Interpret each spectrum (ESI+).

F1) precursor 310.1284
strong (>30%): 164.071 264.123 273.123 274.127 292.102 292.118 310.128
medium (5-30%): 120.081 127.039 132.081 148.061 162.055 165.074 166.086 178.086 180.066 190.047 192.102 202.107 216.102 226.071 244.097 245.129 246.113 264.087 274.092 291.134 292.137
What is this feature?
Neutral losses: H2O to 292.118, CH2O2 to 264.123, CH2O2 + H2O to 246.113, C6H10O4 to 164.071. Peaks explained: 292.118 C15H18NO5+, 264.123 C14H18NO4+, 166.086 C9H12NO2+, 164.071 C9H10NO2+. Likely formula C15H19NO6 ([M+H]+, ion C15H20NO6+). (p = 0.71). Observed at 37 s.

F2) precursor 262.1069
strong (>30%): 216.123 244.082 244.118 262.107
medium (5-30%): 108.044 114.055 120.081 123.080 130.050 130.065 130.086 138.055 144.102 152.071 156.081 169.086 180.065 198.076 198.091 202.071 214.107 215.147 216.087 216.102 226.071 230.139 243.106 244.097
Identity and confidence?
Neutral losses: CH2O2 to 216.102, CH2O2 + H2O to 198.091, C5H8O4 to 130.065. Composition C14H16NO4+; not identified further. Another ion of the same compound would help confirm this. Observed at 37 s.

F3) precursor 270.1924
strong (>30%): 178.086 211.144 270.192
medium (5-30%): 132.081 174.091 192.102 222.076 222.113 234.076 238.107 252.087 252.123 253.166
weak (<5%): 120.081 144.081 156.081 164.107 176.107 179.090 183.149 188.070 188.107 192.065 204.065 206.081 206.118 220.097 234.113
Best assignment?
Neutral losses: NH3 to 253.166. Composition C12H24N5O2+; not identified further. A better scan would help confirm this. Observed at 43 s.

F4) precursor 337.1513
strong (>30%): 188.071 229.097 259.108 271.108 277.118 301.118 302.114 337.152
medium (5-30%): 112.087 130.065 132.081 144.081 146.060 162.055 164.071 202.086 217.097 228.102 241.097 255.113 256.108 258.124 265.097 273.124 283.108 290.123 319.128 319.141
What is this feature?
Neutral losses: H2O to 319.141, H2O + NH3 to 302.114. Small ions: 144.081 C10H10N+, 130.065 C9H8N+, 112.087 C5H10N3+. Formula candidates: C15H21N4O5+ (score 0.12, explains 75%). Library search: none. Observed at 58 s.

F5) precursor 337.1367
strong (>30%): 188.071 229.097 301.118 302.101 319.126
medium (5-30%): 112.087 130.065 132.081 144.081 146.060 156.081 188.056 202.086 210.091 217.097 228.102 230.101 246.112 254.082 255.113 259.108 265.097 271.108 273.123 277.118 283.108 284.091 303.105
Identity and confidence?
Neutral losses: H2O to 319.126, H2O + NH3 to 302.101. Small ions: 144.081 C10H10N+, 132.081 C9H10N+, 130.065 C9H8N+. Formula candidates: C14H22N2NaO6+ (score 0.11, explains 73%). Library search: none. Observed at 61 s.

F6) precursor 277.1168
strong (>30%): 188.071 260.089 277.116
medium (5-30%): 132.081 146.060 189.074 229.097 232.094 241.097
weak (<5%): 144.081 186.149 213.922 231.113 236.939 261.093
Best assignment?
Neutral losses: NH3 to 260.089, CH3NO to 232.094. Ion formula probably C12H18N2NaO4+. Another ion of the same compound would help confirm this. (p = 0.77). Observed at 64 s.

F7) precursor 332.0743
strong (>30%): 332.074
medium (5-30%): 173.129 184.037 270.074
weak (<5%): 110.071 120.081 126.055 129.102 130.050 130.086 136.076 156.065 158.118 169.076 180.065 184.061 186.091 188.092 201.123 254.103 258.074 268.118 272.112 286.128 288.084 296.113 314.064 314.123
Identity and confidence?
Neutral losses: H2O to 314.064, CO2 to 288.084. Likely formula C14H15NO7 ([M+Na]+, ion C14H15NNaO7+). Class: Carboxylic acids and derivatives. Another ion of the same compound would help confirm this. (p = 0.80). Observed at 106 s.

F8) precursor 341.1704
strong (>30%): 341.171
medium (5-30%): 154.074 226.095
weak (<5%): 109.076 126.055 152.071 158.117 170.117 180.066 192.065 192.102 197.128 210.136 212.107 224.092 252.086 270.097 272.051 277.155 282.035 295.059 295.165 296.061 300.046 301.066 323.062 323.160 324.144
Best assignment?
Neutral losses: H2O to 323.160, CH2O2 to 295.165. Fragments: 295.165 C15H23N2O4+, 270.097 C12H16NO6+, 252.086 C12H14NO5+, 224.092 C11H14NO4+, 192.102 C11H14NO2+, 158.117 C8H16NO2+. Ion formula probably C16H25N2O6+. (p = 0.80). Observed at 118 s.

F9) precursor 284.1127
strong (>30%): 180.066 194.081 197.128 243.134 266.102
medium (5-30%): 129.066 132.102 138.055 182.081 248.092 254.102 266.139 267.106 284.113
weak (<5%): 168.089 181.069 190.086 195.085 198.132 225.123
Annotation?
Neutral losses: H2O to 266.102, 2 H2O to 248.092. Small ions: 129.066 C5H9N2O2+. Formula: undetermined. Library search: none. Observed at 118 s.

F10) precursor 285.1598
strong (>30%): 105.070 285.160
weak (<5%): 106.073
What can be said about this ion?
Ion formula probably C17H21N2O2+. (p = 0.57). Observed at 126 s.

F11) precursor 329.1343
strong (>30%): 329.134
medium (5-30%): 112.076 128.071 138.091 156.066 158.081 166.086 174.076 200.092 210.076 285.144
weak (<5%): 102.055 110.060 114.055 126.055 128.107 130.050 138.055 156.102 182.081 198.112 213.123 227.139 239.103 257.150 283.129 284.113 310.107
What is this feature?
Neutral losses: CO2 to 285.144, CH3NO to 284.113, CH2O2 to 283.129, C5H7NO3 to 200.092. Main product ions: 200.092 C9H14NO4+, 112.076 C6H10NO+. Ion formula probably C14H21N2O7+. (p = 0.89). Observed at 144 s.

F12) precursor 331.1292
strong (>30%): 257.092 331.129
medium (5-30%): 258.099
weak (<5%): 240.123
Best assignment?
Ion formula probably C17H19N2O5+. (p = 0.69). Observed at 149 s.

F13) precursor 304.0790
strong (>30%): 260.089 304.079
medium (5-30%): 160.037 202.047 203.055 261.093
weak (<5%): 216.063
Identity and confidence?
Neutral losses: CO2 to 260.089. Fragments: 260.089 C12H15NNaO4+, 160.037 C7H7NNaO2+. Likely formula C13H15NO6 ([M+Na]+, ion C13H15NNaO6+). (p = 0.76). Observed at 155 s.

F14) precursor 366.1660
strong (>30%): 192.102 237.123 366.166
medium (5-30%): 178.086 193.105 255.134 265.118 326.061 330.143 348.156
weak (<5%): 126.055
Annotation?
Neutral losses: H2O to 348.156, C5H7NO3 to 237.123. Assigned ions: 348.156 C17H22N3O5+, 265.118 C13H17N2O4+, 255.134 C12H19N2O4+, 237.123 C12H17N2O3+, 192.102 C11H14NO2+, 178.086 C10H12NO2+. Ion formula probably C17H24N3O6+. Class: Carboxylic acids and derivatives. (p = 0.80). Observed at 158 s.

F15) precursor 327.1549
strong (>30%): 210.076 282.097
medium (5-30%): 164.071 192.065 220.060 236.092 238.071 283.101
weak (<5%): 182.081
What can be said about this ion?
Neutral losses: C2H7N to 282.097. Fragments: 282.097 C13H16NO6+, 210.076 C10H12NO4+, 192.065 C10H10NO3+. Ion formula probably C15H23N2O6+. (p = 0.60). Observed at 164 s.

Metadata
Source: Streptomyces sp.
MS platform: Q Exactive
This injection: material: culture extract; time: 14 days; method: C18 reversed phase, positive mode DDA, Q Exactive; extract: methanol; medium: ISP-2 agar
Study: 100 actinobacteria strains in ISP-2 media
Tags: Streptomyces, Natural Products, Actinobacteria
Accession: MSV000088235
